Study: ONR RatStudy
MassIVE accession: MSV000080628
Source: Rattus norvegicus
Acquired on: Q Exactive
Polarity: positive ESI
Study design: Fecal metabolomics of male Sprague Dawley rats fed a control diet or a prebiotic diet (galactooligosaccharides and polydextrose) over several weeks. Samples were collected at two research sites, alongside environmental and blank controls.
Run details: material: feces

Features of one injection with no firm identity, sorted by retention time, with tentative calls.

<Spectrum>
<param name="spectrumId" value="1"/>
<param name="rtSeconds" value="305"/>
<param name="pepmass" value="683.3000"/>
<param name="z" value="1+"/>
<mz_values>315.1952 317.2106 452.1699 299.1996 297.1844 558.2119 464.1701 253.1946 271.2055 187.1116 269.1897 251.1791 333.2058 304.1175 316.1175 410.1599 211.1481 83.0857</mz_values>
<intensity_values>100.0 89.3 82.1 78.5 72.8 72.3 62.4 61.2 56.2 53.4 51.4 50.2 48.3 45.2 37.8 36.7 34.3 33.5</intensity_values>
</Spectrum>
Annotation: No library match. No confident formula. By mass alone: 83.0857 C6H11+.

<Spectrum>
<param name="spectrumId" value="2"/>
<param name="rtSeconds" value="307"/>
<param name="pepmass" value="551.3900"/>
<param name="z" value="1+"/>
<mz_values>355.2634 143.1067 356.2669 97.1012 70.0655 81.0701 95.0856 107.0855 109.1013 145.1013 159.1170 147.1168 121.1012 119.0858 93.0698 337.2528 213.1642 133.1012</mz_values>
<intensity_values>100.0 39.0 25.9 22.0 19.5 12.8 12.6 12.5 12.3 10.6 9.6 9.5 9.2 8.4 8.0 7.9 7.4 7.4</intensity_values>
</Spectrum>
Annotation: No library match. No confident formula. By mass alone: 159.1170 C12H15+, 147.1168 C11H15+, 145.1013 C11H13+, 119.0858 C9H11+, 109.1013 C8H13+, 107.0855 C8H11+, 97.1012 C7H13+, 95.0856 C7H11+, 93.0698 C7H9+, 81.0701 C6H9+, 70.0655 C4H8N+.

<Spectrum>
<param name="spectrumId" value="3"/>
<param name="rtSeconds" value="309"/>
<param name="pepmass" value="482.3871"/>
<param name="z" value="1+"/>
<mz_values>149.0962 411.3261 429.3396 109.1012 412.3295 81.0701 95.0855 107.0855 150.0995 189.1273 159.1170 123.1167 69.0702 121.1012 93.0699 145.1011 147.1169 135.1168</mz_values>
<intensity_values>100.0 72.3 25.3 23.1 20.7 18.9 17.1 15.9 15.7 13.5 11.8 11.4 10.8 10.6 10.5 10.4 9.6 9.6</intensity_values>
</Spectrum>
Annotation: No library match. No confident formula. By mass alone: 159.1170 C12H15+, 147.1169 C11H15+, 145.1011 C11H13+, 135.1168 C10H15+, 123.1167 C9H15+, 109.1012 C8H13+, 107.0855 C8H11+, 95.0855 C7H11+, 93.0699 C7H9+, 81.0701 C6H9+, 69.0702 C5H9+.

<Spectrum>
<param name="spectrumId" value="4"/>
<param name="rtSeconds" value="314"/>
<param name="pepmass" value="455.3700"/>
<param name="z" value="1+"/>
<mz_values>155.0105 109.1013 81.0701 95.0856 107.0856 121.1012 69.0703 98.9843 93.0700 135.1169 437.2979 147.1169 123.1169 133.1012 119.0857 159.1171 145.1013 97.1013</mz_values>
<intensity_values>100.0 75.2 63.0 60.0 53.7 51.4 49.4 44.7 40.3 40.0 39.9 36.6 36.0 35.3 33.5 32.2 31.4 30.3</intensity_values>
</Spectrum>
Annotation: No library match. No confident formula. By mass alone: 159.1171 C12H15+, 147.1169 C11H15+, 145.1013 C11H13+, 135.1169 C10H15+, 123.1169 C9H15+, 119.0857 C9H11+, 109.1013 C8H13+, 107.0856 C8H11+, 97.1013 C7H13+, 95.0856 C7H11+, 93.0700 C7H9+, 81.0701 C6H9+, 69.0703 C5H9+.

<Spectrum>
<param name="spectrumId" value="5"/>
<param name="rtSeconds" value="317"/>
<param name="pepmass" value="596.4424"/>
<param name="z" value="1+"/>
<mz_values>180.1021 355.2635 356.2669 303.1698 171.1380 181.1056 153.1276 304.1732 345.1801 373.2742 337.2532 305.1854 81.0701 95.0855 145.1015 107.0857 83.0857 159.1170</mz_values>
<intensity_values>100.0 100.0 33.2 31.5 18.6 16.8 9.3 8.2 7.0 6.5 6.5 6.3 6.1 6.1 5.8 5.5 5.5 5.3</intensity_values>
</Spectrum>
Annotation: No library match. Tentative formulas, best first: C36H58N3O4+ 0.09. By mass alone: 159.1170 C12H15+, 145.1015 C11H13+, 107.0857 C8H11+, 95.0855 C7H11+, 83.0857 C6H11+, 81.0701 C6H9+.

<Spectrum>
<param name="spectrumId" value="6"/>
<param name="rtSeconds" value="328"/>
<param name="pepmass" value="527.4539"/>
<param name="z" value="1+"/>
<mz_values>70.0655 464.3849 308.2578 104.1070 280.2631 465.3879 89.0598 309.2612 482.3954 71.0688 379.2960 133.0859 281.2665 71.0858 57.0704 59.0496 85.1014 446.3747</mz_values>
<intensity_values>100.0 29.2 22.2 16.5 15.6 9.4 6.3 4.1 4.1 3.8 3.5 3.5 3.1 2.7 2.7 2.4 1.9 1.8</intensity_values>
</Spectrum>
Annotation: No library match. No confident formula. By mass alone: 104.1070 C5H14NO+, 89.0598 C4H9O2+, 70.0655 C4H8N+.

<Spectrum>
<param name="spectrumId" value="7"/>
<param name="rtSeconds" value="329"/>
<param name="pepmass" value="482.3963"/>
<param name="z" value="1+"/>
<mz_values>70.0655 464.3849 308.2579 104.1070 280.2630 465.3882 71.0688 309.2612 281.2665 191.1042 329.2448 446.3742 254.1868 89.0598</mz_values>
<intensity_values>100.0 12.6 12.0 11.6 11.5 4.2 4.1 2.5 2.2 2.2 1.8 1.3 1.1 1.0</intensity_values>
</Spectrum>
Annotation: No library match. Tentative formulas, best first: C27H52N3O4+ 0.76; C30H53NNaO2+ 0.10. The first would be C27H51N3O4 as [M+H]+. Under C27H52N3O4+: peaks explained: 464.3849 C27H50N3O3+, 308.2579 C19H34NO2+, 280.2630 C18H34NO+, 104.1070 C5H14NO+, 70.0655 C4H8N+. Losses from the precursor: H2O to 464.3849.

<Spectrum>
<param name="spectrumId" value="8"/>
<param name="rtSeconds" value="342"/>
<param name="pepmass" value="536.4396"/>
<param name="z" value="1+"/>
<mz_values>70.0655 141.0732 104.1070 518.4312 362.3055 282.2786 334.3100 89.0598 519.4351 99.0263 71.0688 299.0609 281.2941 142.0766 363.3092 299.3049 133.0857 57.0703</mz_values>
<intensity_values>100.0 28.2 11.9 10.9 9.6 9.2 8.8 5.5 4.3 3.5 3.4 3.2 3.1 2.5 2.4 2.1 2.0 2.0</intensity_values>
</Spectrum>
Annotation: Ion formula probably C31H58N3O4+.
Peaks: m/z 70.0655 C4H8N+; m/z 104.1070 C5H14NO+; m/z 282.2786 C18H36NO+; m/z 334.3100 C22H40NO+; m/z 362.3055 C23H40NO2+; m/z 518.4312 C31H56N3O3+

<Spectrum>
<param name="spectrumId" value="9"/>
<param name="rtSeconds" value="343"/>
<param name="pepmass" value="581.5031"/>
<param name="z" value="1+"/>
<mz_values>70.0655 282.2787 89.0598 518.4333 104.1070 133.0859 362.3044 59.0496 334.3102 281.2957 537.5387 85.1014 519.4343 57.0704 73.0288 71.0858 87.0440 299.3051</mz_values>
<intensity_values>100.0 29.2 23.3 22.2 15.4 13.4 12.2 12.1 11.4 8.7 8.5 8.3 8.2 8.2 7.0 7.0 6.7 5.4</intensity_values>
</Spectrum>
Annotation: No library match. No confident formula. By mass alone: 104.1070 C5H14NO+, 89.0598 C4H9O2+, 87.0440 C4H7O2+, 85.1014 C6H13+, 73.0288 C3H5O2+, 71.0858 C5H11+, 70.0655 C4H8N+, 59.0496 C3H7O+, 57.0704 C4H9+.

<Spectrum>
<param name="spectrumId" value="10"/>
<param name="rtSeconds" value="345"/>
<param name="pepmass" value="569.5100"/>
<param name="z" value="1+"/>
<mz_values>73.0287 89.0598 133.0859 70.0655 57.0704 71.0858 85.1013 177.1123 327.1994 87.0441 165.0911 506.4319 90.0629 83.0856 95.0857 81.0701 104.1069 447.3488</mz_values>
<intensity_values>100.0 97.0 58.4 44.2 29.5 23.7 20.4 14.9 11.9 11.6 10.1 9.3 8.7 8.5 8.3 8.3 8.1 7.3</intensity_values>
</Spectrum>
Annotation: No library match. No confident formula. By mass alone: 104.1069 C5H14NO+, 95.0857 C7H11+, 89.0598 C4H9O2+, 87.0441 C4H7O2+, 85.1013 C6H13+, 83.0856 C6H11+, 81.0701 C6H9+, 73.0287 C3H5O2+, 71.0858 C5H11+, 70.0655 C4H8N+, 57.0704 C4H9+.

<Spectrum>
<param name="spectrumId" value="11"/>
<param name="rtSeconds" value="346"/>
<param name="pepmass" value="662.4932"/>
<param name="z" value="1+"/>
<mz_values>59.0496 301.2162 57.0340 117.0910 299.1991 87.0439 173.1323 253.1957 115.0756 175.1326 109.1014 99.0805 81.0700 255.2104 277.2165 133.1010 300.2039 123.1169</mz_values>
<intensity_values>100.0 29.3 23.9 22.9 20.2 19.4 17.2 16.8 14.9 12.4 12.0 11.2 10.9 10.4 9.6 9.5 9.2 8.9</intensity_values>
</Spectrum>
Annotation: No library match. No confident formula. By mass alone: 173.1323 C13H17+, 123.1169 C9H15+, 109.1014 C8H13+, 87.0439 C4H7O2+, 81.0700 C6H9+, 59.0496 C3H7O+, 57.0340 C3H5O+.

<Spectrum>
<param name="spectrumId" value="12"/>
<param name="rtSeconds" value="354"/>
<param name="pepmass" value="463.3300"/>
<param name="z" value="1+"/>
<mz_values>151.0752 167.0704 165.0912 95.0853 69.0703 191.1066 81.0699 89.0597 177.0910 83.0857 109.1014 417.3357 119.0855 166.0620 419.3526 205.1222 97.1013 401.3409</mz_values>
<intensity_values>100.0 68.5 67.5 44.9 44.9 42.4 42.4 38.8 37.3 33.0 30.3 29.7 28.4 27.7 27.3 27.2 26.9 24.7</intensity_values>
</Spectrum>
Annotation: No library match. No confident formula. By mass alone: 119.0855 C9H11+, 109.1014 C8H13+, 97.1013 C7H13+, 95.0853 C7H11+, 89.0597 C4H9O2+, 83.0857 C6H11+, 81.0699 C6H9+, 69.0703 C5H9+.

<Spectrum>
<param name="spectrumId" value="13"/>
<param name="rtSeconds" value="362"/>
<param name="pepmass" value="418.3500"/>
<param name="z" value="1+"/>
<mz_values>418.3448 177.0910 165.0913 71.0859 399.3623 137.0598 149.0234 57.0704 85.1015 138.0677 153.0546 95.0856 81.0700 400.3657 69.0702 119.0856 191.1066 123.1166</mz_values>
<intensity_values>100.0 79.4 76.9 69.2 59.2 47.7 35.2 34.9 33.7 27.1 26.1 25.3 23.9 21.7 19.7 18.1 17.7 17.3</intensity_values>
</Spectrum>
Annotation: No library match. Tentative formulas, best first: C23H48NO5+ 0.24. By mass alone: 123.1166 C9H15+, 119.0856 C9H11+, 95.0856 C7H11+, 85.1015 C6H13+, 81.0700 C6H9+, 71.0859 C5H11+, 69.0702 C5H9+, 57.0704 C4H9+.

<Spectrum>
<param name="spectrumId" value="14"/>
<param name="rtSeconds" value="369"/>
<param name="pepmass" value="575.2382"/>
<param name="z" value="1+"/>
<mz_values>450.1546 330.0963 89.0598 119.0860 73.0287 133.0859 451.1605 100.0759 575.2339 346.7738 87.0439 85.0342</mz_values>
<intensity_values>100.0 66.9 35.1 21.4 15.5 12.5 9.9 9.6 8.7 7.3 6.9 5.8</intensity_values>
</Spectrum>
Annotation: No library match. No confident formula. By mass alone: 119.0860 C9H11+, 89.0598 C4H9O2+, 87.0439 C4H7O2+, 73.0287 C3H5O2+.

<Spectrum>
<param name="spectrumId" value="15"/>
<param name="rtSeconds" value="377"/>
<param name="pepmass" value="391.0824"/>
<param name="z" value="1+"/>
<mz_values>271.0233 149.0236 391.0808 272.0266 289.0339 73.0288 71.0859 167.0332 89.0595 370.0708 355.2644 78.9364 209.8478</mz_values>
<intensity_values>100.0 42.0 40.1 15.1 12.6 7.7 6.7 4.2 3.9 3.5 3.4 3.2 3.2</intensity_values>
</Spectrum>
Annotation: Likely formula C22H14O7 ([M+H]+, ion C22H15O7+).
Peaks: m/z 73.0288 C3H5O2+; m/z 149.0236 C8H5O3+; m/z 167.0332 C8H7O4+; m/z 289.0339 C14H9O7+; m/z 391.0808 C22H15O7+ (precursor)
